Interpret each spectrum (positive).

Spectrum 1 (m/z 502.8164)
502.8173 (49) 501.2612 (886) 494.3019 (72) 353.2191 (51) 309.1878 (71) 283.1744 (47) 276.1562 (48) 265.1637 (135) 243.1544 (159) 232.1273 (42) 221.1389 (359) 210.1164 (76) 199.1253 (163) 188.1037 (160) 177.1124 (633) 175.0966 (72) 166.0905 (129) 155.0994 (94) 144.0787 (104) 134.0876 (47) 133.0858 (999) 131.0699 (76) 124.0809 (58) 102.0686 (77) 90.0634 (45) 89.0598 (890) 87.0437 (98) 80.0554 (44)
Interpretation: Small ions: 89.0598 C4H9O2+, 87.0437 C4H7O2+. Formula: undetermined. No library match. Retention 3.4 min.

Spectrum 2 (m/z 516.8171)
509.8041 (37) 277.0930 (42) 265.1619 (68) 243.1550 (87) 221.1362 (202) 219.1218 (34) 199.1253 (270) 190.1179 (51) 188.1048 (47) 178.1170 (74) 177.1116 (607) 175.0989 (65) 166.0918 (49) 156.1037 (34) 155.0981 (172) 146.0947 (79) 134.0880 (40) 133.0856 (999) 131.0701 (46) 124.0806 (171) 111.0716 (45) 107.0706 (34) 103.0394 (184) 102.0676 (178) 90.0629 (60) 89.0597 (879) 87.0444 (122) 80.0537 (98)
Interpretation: Small ions: 103.0394 C4H7O3+, 89.0597 C4H9O2+, 87.0444 C4H7O2+. Formula: undetermined. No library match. Retention 3.5 min.

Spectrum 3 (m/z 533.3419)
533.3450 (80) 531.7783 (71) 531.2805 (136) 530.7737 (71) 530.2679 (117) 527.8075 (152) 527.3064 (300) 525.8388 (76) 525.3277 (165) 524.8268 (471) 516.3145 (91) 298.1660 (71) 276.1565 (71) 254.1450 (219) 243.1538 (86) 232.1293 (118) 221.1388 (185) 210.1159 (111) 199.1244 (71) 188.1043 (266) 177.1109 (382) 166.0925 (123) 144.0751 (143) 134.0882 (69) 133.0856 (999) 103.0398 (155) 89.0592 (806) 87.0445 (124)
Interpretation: Small ions: 89.0592 C4H9O2+, 87.0445 C4H7O2+. Formula: undetermined. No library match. Retention 3.5 min.

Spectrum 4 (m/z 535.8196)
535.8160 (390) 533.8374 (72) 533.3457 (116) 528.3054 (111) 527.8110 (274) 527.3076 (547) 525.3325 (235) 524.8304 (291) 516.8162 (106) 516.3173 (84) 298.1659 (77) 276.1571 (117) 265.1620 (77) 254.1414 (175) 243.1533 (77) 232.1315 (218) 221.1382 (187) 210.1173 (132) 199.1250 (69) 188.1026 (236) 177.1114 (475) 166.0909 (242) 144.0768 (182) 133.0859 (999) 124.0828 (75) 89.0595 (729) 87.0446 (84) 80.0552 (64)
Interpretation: Small ions: 89.0595 C4H9O2+, 87.0446 C4H7O2+. Formula: undetermined. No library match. Retention 3.5 min.

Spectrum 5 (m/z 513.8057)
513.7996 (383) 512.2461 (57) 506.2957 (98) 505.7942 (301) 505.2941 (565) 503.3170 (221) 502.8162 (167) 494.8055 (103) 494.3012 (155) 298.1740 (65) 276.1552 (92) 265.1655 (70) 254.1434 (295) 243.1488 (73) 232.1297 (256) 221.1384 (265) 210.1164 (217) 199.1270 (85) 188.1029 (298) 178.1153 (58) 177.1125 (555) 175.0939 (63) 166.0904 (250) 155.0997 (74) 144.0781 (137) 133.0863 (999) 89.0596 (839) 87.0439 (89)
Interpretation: Small ions: 89.0596 C4H9O2+, 87.0439 C4H7O2+. Formula: undetermined. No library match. Retention 3.4 min.

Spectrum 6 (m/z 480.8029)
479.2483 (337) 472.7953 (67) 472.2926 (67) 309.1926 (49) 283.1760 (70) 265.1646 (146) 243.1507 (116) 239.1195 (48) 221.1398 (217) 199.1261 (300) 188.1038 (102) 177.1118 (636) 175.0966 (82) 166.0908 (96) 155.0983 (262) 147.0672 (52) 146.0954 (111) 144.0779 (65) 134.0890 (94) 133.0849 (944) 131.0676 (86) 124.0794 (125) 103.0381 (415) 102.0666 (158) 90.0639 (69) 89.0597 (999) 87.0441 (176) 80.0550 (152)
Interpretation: Small ions: 146.0954 C10H12N+, 103.0381 C4H7O3+, 89.0597 C4H9O2+, 87.0441 C4H7O2+. Formula: undetermined. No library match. Retention 3.4 min.

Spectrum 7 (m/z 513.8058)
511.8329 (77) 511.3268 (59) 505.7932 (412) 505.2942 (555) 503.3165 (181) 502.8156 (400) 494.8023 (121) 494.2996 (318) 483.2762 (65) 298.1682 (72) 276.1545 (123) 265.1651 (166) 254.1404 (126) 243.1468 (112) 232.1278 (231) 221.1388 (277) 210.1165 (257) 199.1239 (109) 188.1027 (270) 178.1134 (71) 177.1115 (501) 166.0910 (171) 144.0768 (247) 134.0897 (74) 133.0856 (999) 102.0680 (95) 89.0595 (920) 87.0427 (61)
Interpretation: Small ions: 89.0595 C4H9O2+. Formula: undetermined. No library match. Retention 3.4 min.

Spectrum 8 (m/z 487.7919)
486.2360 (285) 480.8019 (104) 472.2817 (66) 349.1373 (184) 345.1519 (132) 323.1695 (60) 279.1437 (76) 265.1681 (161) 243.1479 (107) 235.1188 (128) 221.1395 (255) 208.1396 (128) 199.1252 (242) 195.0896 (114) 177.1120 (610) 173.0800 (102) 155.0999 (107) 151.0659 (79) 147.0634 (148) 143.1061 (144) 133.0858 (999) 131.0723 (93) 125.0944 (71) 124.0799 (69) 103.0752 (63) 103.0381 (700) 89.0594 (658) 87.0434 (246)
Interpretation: Small ions: 103.0381 C4H7O3+, 89.0594 C4H9O2+, 87.0434 C4H7O2+. Formula: undetermined. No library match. Retention 3.4 min.

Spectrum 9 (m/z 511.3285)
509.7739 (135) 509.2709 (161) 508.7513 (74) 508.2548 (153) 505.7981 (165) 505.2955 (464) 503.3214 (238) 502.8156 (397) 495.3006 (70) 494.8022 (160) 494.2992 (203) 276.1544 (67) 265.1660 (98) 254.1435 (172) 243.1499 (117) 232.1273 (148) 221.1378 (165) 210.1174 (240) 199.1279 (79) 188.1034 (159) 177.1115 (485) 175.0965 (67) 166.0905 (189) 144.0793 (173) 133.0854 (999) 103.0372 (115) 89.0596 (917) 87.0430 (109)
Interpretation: Tentative composition C28H47O8+. This scan alone may not settle the call. Retention 3.4 min.

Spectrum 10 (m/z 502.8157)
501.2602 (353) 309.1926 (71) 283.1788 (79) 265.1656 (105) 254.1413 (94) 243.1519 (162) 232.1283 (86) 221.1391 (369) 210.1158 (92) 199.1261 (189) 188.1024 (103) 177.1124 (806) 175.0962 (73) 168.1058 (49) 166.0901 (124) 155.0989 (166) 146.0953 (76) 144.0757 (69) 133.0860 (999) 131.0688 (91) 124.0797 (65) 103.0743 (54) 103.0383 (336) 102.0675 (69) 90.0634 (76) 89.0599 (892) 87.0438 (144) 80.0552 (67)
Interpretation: Small ions: 146.0953 C10H12N+, 144.0757 C5H10N3O2+, 103.0383 C4H7O3+, 89.0599 C4H9O2+, 87.0438 C4H7O2+. Formula: undetermined. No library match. Retention 3.5 min.

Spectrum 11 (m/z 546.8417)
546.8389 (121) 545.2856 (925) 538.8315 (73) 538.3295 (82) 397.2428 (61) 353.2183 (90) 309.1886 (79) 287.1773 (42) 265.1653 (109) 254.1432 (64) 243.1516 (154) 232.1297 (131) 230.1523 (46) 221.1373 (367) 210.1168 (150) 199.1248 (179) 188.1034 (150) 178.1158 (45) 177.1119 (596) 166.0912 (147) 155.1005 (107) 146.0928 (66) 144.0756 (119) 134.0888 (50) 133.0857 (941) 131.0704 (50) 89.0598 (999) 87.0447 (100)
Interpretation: Small ions: 144.0756 C5H10N3O2+, 89.0598 C4H9O2+, 87.0447 C4H7O2+. Formula: undetermined. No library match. Retention 3.5 min.

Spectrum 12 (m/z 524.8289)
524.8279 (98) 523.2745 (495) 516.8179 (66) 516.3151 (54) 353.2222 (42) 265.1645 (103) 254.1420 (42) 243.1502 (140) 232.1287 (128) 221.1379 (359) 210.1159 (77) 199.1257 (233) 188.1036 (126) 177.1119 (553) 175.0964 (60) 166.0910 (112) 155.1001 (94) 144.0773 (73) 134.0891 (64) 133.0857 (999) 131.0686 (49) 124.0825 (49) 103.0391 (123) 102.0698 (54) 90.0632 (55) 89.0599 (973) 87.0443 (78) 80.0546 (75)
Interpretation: Small ions: 103.0391 C4H7O3+, 89.0599 C4H9O2+, 87.0443 C4H7O2+. Formula: undetermined. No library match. Retention 3.5 min.

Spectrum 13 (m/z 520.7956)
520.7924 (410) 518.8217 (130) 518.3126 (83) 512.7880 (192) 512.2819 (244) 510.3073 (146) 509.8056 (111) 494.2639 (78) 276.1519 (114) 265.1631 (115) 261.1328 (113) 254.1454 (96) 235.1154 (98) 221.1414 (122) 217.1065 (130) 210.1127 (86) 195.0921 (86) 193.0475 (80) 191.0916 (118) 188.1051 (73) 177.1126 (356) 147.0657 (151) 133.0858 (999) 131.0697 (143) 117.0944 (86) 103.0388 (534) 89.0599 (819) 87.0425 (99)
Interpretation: Small ions: 103.0388 C4H7O3+, 89.0599 C4H9O2+. Formula: undetermined. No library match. Retention 3.5 min.

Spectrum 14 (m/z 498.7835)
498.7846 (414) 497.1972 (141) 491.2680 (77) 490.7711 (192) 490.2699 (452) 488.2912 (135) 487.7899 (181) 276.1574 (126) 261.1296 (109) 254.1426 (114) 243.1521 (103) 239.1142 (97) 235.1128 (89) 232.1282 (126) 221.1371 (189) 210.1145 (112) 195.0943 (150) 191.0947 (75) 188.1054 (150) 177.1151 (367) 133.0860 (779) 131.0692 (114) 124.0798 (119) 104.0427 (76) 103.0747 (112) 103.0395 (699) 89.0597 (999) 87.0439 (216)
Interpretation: Small ions: 103.0395 C4H7O3+, 89.0597 C4H9O2+, 87.0439 C4H7O2+. Formula: undetermined. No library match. Retention 3.4 min.

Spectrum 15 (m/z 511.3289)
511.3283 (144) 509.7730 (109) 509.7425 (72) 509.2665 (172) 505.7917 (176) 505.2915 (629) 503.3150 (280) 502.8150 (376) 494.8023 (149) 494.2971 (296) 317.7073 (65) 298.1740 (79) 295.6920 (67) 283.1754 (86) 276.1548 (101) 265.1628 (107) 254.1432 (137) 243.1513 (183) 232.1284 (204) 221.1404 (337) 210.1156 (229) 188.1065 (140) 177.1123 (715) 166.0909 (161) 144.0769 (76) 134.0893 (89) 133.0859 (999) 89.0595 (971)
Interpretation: Tentative composition C28H47O8+. This scan alone may not settle the call. Retention 3.4 min.

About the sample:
Sample origin: Homo sapiens
Mass spectrometer: maXis
Study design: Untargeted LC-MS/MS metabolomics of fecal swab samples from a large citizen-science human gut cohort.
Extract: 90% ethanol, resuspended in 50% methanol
Material: feces
Dataset: AmericanGut3K dataset
Tags: Fecal
Repository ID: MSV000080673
